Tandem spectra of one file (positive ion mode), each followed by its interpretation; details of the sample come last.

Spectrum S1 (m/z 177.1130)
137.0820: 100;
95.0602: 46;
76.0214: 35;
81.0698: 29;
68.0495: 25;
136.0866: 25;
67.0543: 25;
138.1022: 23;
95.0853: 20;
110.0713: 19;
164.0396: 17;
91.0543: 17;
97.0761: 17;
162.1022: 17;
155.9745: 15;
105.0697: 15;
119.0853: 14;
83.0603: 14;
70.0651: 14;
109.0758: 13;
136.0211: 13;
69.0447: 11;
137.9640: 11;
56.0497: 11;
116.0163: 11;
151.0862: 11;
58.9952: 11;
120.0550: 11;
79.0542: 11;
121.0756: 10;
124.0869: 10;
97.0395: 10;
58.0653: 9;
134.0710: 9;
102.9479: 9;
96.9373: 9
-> Best ion formula, uncertain: C9H13N4+. Confidence 0.52. Eluted at 216 s.
Structure candidates for C9H12N4 [M+H]+, most likely first: 3-[bis(2-cyanoethyl)amino]propanenitrile, N#CCCN(CCC#N)CCC#N 0.06; Nc1ccc(N2C=CNCC2)cn1 (in silico) 0.05; N-(2-ethenyl-5-methyl-1,2,4-triazol-3-yl)but-3-en-2-imine, C=CC(C)=Nc1nc(C)nn1C=C 0.03; something else 0.86
Assigned peaks: m/z 138.1022 C7H12N3+; m/z 137.0820 C6H9N4+; m/z 136.0866 C7H10N3+; m/z 134.0710 C7H8N3+; m/z 124.0869 C6H10N3+; m/z 121.0756 C7H9N2+; m/z 120.0550 C6H6N3+; m/z 110.0713 C5H8N3+; m/z 109.0758 C6H9N2+; m/z 97.0761 C5H9N2+; m/z 95.0853 C7H11+; m/z 95.0602 C5H7N2+; m/z 91.0543 C7H7+; m/z 83.0603 C4H7N2+; m/z 81.0698 C6H9+; m/z 79.0542 C6H7+; m/z 70.0651 C4H8N+; m/z 69.0447 C3H5N2+; m/z 68.0495 C4H6N+; m/z 67.0543 C5H7+; m/z 58.0653 C3H8N+; m/z 56.0497 C3H6N+

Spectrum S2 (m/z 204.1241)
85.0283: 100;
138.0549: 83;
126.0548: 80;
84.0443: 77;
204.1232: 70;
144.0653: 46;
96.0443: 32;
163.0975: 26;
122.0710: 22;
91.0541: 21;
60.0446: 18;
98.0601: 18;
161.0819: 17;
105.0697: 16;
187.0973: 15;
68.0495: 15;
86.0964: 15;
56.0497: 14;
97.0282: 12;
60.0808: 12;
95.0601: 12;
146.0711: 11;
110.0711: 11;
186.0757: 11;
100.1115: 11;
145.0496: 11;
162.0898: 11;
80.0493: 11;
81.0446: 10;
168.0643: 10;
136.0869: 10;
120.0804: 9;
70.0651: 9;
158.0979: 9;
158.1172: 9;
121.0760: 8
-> Composition C10H14N5+; not identified further. This ion alone may not settle the call. Eluted at 224 s.

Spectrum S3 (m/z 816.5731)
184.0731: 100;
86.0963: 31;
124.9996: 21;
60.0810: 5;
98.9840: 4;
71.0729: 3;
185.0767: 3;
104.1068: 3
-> Best ion formula, uncertain: C44H83NO10P+. Likely class: Glycerophospholipids. Confidence 0.81. Eluted at 231 s.
Assigned peaks: m/z 184.0731 C5H15NO4P+; m/z 124.9996 C2H6O4P+; m/z 86.0963 C5H12N+; m/z 60.0810 C3H10N+

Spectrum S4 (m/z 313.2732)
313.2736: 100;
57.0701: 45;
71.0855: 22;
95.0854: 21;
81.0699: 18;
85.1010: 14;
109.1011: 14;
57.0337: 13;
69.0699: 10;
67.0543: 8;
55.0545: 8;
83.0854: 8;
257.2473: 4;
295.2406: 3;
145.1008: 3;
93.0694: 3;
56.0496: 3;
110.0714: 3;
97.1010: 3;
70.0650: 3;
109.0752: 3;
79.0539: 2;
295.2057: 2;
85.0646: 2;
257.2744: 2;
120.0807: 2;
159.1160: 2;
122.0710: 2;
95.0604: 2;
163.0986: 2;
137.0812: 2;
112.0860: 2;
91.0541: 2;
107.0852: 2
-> Probably MG 16:0, C19H38O4, as [M+H-H2O]+. Confidence 0.89. Eluted at 306 s.
Assigned peaks: m/z 313.2736 C19H37O3+ precursor; m/z 257.2473 C16H33O2+; m/z 159.1160 C12H15+; m/z 145.1008 C11H13+; m/z 109.1011 C8H13+; m/z 97.1010 C7H13+; m/z 95.0854 C7H11+; m/z 93.0694 C7H9+; m/z 85.1010 C6H13+; m/z 85.0646 C5H9O+; m/z 83.0854 C6H11+; m/z 81.0699 C6H9+; m/z 79.0539 C6H7+; m/z 71.0855 C5H11+; m/z 69.0699 C5H9+; m/z 67.0543 C5H7+; m/z 57.0701 C4H9+; m/z 57.0337 C3H5O+; m/z 55.0545 C4H7+

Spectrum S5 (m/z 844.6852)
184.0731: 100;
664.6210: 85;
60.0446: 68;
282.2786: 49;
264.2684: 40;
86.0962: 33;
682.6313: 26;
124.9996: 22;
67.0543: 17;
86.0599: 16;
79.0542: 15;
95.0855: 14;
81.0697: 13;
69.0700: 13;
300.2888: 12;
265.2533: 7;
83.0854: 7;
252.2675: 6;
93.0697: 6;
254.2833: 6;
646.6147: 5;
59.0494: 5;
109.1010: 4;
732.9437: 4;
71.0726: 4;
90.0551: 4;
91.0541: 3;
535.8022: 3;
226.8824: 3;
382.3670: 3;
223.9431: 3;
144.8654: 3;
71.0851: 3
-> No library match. No formula scored well. Precursor loses C6H10O5 to 682.6313, C6H12O6 to 664.6210. By mass alone: 95.0855 C7H11+, 93.0697 C7H9+, 86.0962 C5H12N+, 86.0599 C4H8NO+, 83.0854 C6H11+, 81.0697 C6H9+, 79.0542 C6H7+, 69.0700 C5H9+, 67.0543 C5H7+, 60.0446 C2H6NO+, 59.0494 C3H7O+. Eluted at 319 s.

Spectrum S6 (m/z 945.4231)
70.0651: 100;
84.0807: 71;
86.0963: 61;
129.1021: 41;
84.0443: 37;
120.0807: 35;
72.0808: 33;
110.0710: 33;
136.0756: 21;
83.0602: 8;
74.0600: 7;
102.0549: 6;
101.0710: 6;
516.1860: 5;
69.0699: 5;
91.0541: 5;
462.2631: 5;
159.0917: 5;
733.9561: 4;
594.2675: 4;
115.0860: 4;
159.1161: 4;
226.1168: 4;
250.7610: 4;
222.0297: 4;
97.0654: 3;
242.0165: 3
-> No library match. No formula scored well. By mass alone: 136.0756 C8H10NO+, 129.1021 C6H13N2O+, 120.0807 C8H10N+, 110.0710 C5H8N3+, 102.0549 C4H8NO2+, 101.0710 C4H9N2O+, 86.0963 C5H12N+, 84.0807 C5H10N+, 84.0443 C4H6NO+, 83.0602 C4H7N2+, 74.0600 C3H8NO+, 72.0808 C4H10N+, 70.0651 C4H8N+. Possible markers: 136.0756 (tyrosine immonium), 120.0807 (phenylalanine immonium), 110.0710 (histidine immonium). Eluted at 358 s.

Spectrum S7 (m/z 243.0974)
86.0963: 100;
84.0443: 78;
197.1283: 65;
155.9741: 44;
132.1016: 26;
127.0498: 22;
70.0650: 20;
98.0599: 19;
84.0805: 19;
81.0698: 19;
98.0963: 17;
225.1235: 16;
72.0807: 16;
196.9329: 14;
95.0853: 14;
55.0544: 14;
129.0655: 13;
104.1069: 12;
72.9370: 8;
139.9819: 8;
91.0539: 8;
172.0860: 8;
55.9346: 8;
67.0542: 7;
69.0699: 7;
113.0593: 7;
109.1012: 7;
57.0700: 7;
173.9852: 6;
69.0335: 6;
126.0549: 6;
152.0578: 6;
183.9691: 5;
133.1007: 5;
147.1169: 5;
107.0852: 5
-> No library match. No formula scored well. By mass alone: 147.1169 C11H15+, 133.1007 C10H13+, 132.1016 C6H14NO2+, 129.0655 C5H9N2O2+, 127.0498 C5H7N2O2+, 126.0549 C6H8NO2+, 113.0593 C6H9O2+, 109.1012 C8H13+, 107.0852 C8H11+, 98.0963 C6H12N+, 98.0599 C5H8NO+, 95.0853 C7H11+, 91.0539 C7H7+, 86.0963 C5H12N+, 84.0805 C5H10N+, 84.0443 C4H6NO+, 81.0698 C6H9+, 72.0807 C4H10N+, 70.0650 C4H8N+, 69.0699 C5H9+, 69.0335 C4H5O+, 67.0542 C5H7+, 57.0700 C4H9+, 55.0544 C4H7+. Possible markers: 86.0963 (leucine or isoleucine immonium), 84.0805 (lysine or pipecolate immonium), 84.0443 (glutamate or glutamine fragment). Eluted at 409 s.

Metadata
Species: Mus musculus
Mass spectrometer: Q Exactive
Time: 12 days post infection
Distance from anus: 10 cm
Method: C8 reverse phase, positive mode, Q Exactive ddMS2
Health: healthy
Material: small intestine tissue
Setting: ileum
Treatment: uninfected control
Title: Mice GIMap Small-Intestine Positive
Repository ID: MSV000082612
